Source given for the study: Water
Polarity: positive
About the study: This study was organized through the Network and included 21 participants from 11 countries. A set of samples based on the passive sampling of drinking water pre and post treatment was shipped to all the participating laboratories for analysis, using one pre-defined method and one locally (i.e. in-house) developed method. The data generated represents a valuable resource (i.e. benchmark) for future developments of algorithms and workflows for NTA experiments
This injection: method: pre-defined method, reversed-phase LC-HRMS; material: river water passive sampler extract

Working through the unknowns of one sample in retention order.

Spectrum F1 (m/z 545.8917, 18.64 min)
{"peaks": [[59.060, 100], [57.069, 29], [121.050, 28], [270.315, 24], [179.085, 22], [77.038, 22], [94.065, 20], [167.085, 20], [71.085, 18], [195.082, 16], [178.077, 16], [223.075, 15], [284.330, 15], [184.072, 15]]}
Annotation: By mass alone: 94.065 C6H8N+.

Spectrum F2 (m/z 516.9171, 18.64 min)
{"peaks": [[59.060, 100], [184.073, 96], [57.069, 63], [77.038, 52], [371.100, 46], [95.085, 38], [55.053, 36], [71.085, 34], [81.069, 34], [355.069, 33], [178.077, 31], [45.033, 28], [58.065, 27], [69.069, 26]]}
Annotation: No annotation.

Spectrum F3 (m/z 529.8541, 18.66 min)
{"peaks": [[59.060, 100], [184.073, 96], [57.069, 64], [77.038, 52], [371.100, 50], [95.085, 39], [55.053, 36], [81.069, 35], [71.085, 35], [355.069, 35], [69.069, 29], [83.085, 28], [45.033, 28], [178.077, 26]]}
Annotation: Unassigned.
